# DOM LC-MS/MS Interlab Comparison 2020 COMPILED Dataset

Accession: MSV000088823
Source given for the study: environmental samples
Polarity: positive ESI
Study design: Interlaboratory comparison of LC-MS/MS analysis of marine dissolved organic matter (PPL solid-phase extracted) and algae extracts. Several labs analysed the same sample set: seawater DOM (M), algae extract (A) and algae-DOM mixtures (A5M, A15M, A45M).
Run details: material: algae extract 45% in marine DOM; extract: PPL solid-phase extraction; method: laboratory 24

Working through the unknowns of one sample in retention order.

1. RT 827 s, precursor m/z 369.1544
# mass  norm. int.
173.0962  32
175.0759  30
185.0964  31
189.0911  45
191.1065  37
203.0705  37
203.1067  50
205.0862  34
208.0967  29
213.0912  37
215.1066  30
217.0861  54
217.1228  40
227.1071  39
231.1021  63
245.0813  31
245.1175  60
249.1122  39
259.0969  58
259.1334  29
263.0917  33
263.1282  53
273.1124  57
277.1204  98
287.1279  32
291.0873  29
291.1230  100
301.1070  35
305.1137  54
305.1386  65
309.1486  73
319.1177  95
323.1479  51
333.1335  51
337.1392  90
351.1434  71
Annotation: Likely formula C18H24O8 ([M+H]+, ion C18H25O8+). Confidence 0.86.
Annotated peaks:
351.1434: C18H23O7+
333.1335: C18H21O6+
319.1177: C17H19O6+
305.1386: C17H21O5+
301.1070: C17H17O5+
291.1230: C16H19O5+
291.0873: C15H15O6+
287.1279: C17H19O4+
273.1124: C16H17O4+
263.1282: C15H19O4+
263.0917: C14H15O5+
259.1334: C16H19O3+
259.0969: C15H15O4+
249.1122: C14H17O4+
245.1175: C15H17O3+
231.1021: C14H15O3+
227.1071: C15H15O2+
217.1228: C14H17O2+
217.0861: C13H13O3+
215.1066: C14H15O2+
205.0862: C12H13O3+
203.1067: C13H15O2+
203.0705: C12H11O3+
191.1065: C12H15O2+
189.0911: C12H13O2+
185.0964: C13H13O+
175.0759: C11H11O2+
173.0962: C12H13O+

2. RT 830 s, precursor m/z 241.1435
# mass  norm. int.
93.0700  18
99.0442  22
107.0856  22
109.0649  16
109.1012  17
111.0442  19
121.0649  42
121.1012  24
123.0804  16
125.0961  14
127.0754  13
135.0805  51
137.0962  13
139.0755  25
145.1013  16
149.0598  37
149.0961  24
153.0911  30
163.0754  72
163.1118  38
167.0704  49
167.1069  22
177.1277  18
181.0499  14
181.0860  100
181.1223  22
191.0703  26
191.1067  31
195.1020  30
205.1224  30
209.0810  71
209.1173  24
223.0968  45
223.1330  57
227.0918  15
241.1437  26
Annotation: Likely formula C13H20O4 ([M+H]+, ion C13H21O4+). Confidence 0.87.
Annotated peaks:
241.1437: precursor
223.1330: C13H19O3+
209.1173: C12H17O3+
205.1224: C13H17O2+
195.1020: C11H15O3+
191.1067: C12H15O2+
181.1223: C11H17O2+
181.0860: C10H13O3+
177.1277: C12H17O+
167.1069: C10H15O2+
167.0704: C9H11O3+
163.1118: C11H15O+
163.0754: C10H11O2+
153.0911: C9H13O2+
149.0961: C10H13O+
145.1013: C11H13+
139.0755: C8H11O2+
137.0962: C9H13O+
135.0805: C9H11O+
127.0754: C7H11O2+
125.0961: C8H13O+
123.0804: C8H11O+
121.1012: C9H13+
121.0649: C8H9O+
111.0442: C6H7O2+
109.1012: C8H13+
109.0649: C7H9O+
107.0856: C8H11+
99.0442: C5H7O2+
93.0700: C7H9+

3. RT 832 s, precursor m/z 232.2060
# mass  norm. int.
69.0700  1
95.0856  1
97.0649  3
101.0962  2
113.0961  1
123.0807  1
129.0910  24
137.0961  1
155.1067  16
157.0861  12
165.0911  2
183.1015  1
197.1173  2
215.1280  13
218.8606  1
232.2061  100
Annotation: No formula scored well. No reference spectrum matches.

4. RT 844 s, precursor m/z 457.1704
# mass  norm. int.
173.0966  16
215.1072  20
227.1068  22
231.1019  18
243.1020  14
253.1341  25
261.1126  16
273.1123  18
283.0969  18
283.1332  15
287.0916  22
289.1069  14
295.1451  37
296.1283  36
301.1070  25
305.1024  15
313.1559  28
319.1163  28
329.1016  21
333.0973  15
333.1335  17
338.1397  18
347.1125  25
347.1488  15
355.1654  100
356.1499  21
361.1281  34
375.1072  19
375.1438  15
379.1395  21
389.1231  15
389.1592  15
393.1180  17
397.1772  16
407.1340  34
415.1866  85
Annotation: Likely metal adduct ion. Confidence 0.60.

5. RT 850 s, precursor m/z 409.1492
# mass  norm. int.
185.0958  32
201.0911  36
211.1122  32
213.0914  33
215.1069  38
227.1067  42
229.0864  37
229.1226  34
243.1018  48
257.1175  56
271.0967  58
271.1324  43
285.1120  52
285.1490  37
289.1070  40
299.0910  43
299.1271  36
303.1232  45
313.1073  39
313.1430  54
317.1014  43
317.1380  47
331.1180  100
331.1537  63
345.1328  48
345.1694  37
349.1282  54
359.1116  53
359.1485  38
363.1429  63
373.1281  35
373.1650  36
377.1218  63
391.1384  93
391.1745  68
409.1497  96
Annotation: Likely formula C20H24O9 ([M+H]+, ion C20H25O9+). Confidence 0.86.
Annotated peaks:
409.1497: precursor
391.1384: C20H23O8+
373.1281: C20H21O7+
349.1282: C18H21O7+
345.1328: C19H21O6+
331.1537: C19H23O5+
331.1180: C18H19O6+
317.1380: C18H21O5+
317.1014: C17H17O6+
313.1430: C19H21O4+
313.1073: C18H17O5+
303.1232: C17H19O5+
299.1271: C18H19O4+
299.0910: C17H15O5+
289.1070: C16H17O5+
285.1490: C18H21O3+
285.1120: C17H17O4+
271.1324: C17H19O3+
271.0967: C16H15O4+
257.1175: C16H17O3+
243.1018: C15H15O3+
229.1226: C15H17O2+
229.0864: C14H13O3+
227.1067: C15H15O2+
215.1069: C14H15O2+
213.0914: C14H13O2+
211.1122: C15H15O+
201.0911: C13H13O2+
185.0958: C13H13O+

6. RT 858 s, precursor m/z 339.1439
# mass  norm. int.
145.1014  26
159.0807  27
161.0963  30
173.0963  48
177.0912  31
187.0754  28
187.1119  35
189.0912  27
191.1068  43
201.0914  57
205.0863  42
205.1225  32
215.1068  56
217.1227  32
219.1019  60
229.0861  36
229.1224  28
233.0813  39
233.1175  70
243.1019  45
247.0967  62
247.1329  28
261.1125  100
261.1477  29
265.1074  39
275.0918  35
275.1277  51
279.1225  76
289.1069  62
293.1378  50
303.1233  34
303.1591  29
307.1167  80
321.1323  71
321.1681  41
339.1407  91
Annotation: Mass differences fit 2 H2O to 303.1233, CH2O2 to 293.1378, C2H4O2 to 279.1225, CH2O2 + H2O to 275.1277. Low-mass fragments fit 145.1014 C11H13+. No formula scored well. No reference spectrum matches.

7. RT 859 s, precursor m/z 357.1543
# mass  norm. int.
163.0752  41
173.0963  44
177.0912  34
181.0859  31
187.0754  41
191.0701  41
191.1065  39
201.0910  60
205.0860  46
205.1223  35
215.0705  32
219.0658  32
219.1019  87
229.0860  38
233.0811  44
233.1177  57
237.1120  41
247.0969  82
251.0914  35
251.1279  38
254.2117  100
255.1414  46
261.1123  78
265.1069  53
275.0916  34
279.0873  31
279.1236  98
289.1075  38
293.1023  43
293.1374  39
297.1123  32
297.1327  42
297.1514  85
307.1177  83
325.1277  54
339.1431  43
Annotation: Likely formula C17H24O8 ([M+H]+, ion C17H25O8+). Confidence 0.96.
Annotated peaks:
339.1431: C17H23O7+
325.1277: C16H21O7+
307.1177: C16H19O6+
297.1327: C15H21O6+
293.1023: C15H17O6+
289.1075: C16H17O5+
279.1236: C15H19O5+
279.0873: C14H15O6+
275.0916: C15H15O5+
265.1069: C14H17O5+
261.1123: C15H17O4+
251.1279: C14H19O4+
251.0914: C13H15O5+
247.0969: C14H15O4+
237.1120: C13H17O4+
233.1177: C14H17O3+
229.0860: C14H13O3+
219.1019: C13H15O3+
205.1223: C13H17O2+
205.0860: C12H13O3+
191.1065: C12H15O2+
191.0701: C11H11O3+
187.0754: C12H11O2+
181.0859: C10H13O3+
177.0912: C11H13O2+
173.0963: C12H13O+
163.0752: C10H11O2+

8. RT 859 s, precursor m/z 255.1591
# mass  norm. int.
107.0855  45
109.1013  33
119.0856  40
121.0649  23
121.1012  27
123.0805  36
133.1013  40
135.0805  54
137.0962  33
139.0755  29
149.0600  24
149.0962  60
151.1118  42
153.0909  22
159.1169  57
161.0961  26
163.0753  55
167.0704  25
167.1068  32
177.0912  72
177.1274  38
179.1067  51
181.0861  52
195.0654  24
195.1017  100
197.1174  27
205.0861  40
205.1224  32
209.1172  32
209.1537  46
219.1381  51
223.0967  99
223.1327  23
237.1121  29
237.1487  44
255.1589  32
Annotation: Likely formula C14H22O4 ([M+H]+, ion C14H23O4+). Confidence 0.85.
Annotated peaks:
255.1589: precursor
237.1487: C14H21O3+
223.1327: C13H19O3+
219.1381: C14H19O2+
209.1537: C13H21O2+
209.1172: C12H17O3+
205.1224: C13H17O2+
197.1174: C11H17O3+
195.1017: C11H15O3+
181.0861: C10H13O3+
179.1067: C11H15O2+
177.1274: C12H17O+
177.0912: C11H13O2+
167.1068: C10H15O2+
167.0704: C9H11O3+
161.0961: C11H13O+
159.1169: C12H15+
153.0909: C9H13O2+
151.1118: C10H15O+
149.0962: C10H13O+
139.0755: C8H11O2+
137.0962: C9H13O+
135.0805: C9H11O+
133.1013: C10H13+
123.0805: C8H11O+
121.1012: C9H13+
121.0649: C8H9O+
119.0856: C9H11+
109.1013: C8H13+
107.0855: C8H11+

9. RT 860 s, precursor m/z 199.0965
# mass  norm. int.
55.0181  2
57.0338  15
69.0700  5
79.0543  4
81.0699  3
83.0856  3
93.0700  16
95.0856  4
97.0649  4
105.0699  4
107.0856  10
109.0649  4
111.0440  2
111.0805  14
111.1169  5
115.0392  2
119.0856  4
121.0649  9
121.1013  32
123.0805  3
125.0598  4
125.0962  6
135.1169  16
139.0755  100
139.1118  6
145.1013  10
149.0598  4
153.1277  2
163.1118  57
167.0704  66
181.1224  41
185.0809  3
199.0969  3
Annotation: Likely formula C10H14O4 ([M+H]+, ion C10H15O4+). Confidence 0.85.
Annotated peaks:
199.0969: precursor
167.0704: C9H11O3+
139.0755: C8H11O2+
125.0962: C8H13O+
125.0598: C7H9O2+
121.1013: C9H13+
121.0649: C8H9O+
111.1169: C8H15+
111.0805: C7H11O+
109.0649: C7H9O+
107.0856: C8H11+
97.0649: C6H9O+
95.0856: C7H11+
93.0700: C7H9+
79.0543: C6H7+
69.0700: C5H9+
57.0338: C3H5O+

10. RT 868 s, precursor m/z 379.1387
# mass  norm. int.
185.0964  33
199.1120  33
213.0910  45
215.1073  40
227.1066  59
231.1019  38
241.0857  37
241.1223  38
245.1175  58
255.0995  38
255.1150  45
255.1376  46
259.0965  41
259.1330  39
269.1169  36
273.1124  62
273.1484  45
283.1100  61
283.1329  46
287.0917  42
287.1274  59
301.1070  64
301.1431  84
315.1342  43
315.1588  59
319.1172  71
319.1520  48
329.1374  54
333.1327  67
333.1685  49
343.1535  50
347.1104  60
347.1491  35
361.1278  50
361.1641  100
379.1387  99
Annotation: Ion formula probably C19H23O8+. Confidence 0.86.
Annotated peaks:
379.1387: precursor
361.1278: C19H21O7+
333.1327: C18H21O6+
319.1172: C17H19O6+
301.1431: C18H21O4+
301.1070: C17H17O5+
287.1274: C17H19O4+
287.0917: C16H15O5+
283.1329: C18H19O3+
273.1484: C17H21O3+
273.1124: C16H17O4+
269.1169: C17H17O3+
259.1330: C16H19O3+
259.0965: C15H15O4+
255.1376: C17H19O2+
245.1175: C15H17O3+
241.1223: C16H17O2+
241.0857: C15H13O3+
231.1019: C14H15O3+
227.1066: C15H15O2+
215.1073: C14H15O2+
213.0910: C14H13O2+
199.1120: C14H15O+
185.0964: C13H13O+

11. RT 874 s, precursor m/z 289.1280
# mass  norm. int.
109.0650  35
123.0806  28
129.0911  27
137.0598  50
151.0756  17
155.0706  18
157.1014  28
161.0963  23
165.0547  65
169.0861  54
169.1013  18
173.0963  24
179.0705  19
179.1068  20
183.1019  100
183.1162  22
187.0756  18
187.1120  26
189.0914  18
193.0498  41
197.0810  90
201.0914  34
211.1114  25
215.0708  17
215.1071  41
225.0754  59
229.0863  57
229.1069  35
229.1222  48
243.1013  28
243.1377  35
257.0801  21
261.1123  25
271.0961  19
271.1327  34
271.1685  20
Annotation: Ion formula probably C13H21O7+. Another ion of the same compound would help confirm this. Confidence 0.68.
Annotated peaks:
229.1069: C11H17O5+
225.0754: C11H13O5+
197.0810: C10H13O4+
193.0498: C10H9O4+
189.0914: C12H13O2+
187.0756: C12H11O2+
183.1019: C10H15O3+
179.1068: C11H15O2+
179.0705: C10H11O3+
173.0963: C12H13O+
169.0861: C9H13O3+
161.0963: C11H13O+
157.1014: C12H13+
155.0706: C8H11O3+
151.0756: C9H11O2+
137.0598: C8H9O2+
129.0911: C7H13O2+
123.0806: C8H11O+
109.0650: C7H9O+

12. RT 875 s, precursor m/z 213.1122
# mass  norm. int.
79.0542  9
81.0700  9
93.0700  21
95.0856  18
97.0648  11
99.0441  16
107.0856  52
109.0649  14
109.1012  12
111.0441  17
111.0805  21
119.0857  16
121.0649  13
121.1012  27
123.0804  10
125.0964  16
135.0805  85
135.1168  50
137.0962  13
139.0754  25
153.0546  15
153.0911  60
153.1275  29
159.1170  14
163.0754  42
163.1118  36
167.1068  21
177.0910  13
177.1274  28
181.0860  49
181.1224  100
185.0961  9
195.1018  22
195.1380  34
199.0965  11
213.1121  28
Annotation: Composition C11H17O4+; not identified further. Confidence 1.00.
Annotated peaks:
213.1121: precursor
199.0965: C10H15O4+
195.1018: C11H15O3+
181.0860: C10H13O3+
177.0910: C11H13O2+
167.1068: C10H15O2+
163.0754: C10H11O2+
153.0911: C9H13O2+
153.0546: C8H9O3+
139.0754: C8H11O2+
137.0962: C9H13O+
135.1168: C10H15+
135.0805: C9H11O+
125.0964: C8H13O+
123.0804: C8H11O+
121.1012: C9H13+
121.0649: C8H9O+
119.0857: C9H11+
111.0805: C7H11O+
111.0441: C6H7O2+
109.1012: C8H13+
109.0649: C7H9O+
107.0856: C8H11+
99.0441: C5H7O2+
97.0648: C6H9O+
95.0856: C7H11+
93.0700: C7H9+
81.0700: C6H9+
79.0542: C6H7+

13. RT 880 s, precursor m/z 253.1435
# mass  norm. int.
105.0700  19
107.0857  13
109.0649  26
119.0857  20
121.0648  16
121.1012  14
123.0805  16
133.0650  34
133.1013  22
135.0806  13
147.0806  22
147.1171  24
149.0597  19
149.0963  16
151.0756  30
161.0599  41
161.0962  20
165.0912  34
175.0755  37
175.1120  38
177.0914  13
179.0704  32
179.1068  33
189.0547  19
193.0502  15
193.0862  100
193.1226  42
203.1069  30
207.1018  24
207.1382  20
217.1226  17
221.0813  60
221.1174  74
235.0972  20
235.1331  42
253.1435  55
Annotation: Likely formula C14H20O4 ([M+H]+, ion C14H21O4+). Confidence 0.77.
Annotated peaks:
253.1435: precursor
235.1331: C14H19O3+
221.1174: C13H17O3+
217.1226: C14H17O2+
207.1382: C13H19O2+
207.1018: C12H15O3+
203.1069: C13H15O2+
193.1226: C12H17O2+
193.0862: C11H13O3+
179.1068: C11H15O2+
179.0704: C10H11O3+
177.0914: C11H13O2+
175.1120: C12H15O+
175.0755: C11H11O2+
165.0912: C10H13O2+
161.0962: C11H13O+
151.0756: C9H11O2+
149.0963: C10H13O+
149.0597: C9H9O2+
147.1171: C11H15+
147.0806: C10H11O+
135.0806: C9H11O+
133.1013: C10H13+
133.0650: C9H9O+
123.0805: C8H11O+
121.1012: C9H13+
121.0648: C8H9O+
119.0857: C9H11+
109.0649: C7H9O+
107.0857: C8H11+
105.0700: C8H9+

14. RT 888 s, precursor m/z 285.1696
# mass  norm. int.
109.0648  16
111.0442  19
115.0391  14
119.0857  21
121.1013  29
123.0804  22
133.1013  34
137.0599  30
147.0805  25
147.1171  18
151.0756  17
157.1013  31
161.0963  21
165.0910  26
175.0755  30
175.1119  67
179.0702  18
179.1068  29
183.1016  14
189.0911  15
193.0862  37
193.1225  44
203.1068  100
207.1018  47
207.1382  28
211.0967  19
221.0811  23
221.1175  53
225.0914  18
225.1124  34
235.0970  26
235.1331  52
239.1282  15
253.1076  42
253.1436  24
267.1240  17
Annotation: Likely formula C15H24O5 ([M+H]+, ion C15H25O5+). Confidence 0.88.
Annotated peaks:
253.1436: C14H21O4+
239.1282: C13H19O4+
235.1331: C14H19O3+
225.1124: C12H17O4+
221.1175: C13H17O3+
211.0967: C11H15O4+
207.1382: C13H19O2+
207.1018: C12H15O3+
203.1068: C13H15O2+
193.1225: C12H17O2+
189.0911: C12H13O2+
183.1016: C10H15O3+
179.1068: C11H15O2+
175.1119: C12H15O+
165.0910: C10H13O2+
157.1013: C12H13+
151.0756: C9H11O2+
147.1171: C11H15+
147.0805: C10H11O+
137.0599: C8H9O2+
133.1013: C10H13+
123.0804: C8H11O+
121.1013: C9H13+
119.0857: C9H11+
115.0391: C5H7O3+
111.0442: C6H7O2+
109.0648: C7H9O+

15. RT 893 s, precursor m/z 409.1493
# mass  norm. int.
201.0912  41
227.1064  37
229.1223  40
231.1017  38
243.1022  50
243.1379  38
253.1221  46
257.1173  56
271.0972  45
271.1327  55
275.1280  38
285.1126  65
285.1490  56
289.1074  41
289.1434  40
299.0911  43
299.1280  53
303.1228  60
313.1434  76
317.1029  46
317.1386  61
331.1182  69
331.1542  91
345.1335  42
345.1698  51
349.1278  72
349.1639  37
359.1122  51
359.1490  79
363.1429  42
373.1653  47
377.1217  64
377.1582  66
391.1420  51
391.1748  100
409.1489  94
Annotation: Likely formula C20H24O9 ([M+H]+, ion C20H25O9+). Confidence 0.87.
Annotated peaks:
409.1489: precursor
359.1122: C19H19O7+
349.1278: C18H21O7+
345.1335: C19H21O6+
331.1542: C19H23O5+
331.1182: C18H19O6+
317.1386: C18H21O5+
317.1029: C17H17O6+
313.1434: C19H21O4+
303.1228: C17H19O5+
299.1280: C18H19O4+
299.0911: C17H15O5+
289.1434: C17H21O4+
289.1074: C16H17O5+
285.1490: C18H21O3+
285.1126: C17H17O4+
275.1280: C16H19O4+
271.1327: C17H19O3+
271.0972: C16H15O4+
257.1173: C16H17O3+
253.1221: C17H17O2+
243.1379: C16H19O2+
243.1022: C15H15O3+
231.1017: C14H15O3+
229.1223: C15H17O2+
227.1064: C15H15O2+
201.0912: C13H13O2+

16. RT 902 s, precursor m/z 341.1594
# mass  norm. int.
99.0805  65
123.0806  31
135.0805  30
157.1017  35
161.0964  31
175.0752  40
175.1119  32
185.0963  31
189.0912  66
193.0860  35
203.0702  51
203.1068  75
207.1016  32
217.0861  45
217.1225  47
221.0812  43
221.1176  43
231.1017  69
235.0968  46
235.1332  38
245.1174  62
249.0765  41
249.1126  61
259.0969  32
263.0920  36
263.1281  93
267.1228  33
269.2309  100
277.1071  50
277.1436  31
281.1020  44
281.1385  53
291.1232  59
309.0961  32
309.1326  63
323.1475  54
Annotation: Likely formula C17H24O7 ([M+H]+, ion C17H25O7+). Confidence 0.94.
Annotated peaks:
309.1326: C16H21O6+
291.1232: C16H19O5+
281.1385: C15H21O5+
281.1020: C14H17O6+
277.1436: C16H21O4+
277.1071: C15H17O5+
267.1228: C14H19O5+
263.1281: C15H19O4+
263.0920: C14H15O5+
259.0969: C15H15O4+
249.1126: C14H17O4+
245.1174: C15H17O3+
235.1332: C14H19O3+
235.0968: C13H15O4+
231.1017: C14H15O3+
221.1176: C13H17O3+
221.0812: C12H13O4+
217.1225: C14H17O2+
207.1016: C12H15O3+
203.1068: C13H15O2+
193.0860: C11H13O3+
189.0912: C12H13O2+
185.0963: C13H13O+
175.1119: C12H15O+
175.0752: C11H11O2+
161.0964: C11H13O+
157.1017: C12H13+
135.0805: C9H11O+
123.0806: C8H11O+
99.0805: C6H11O+
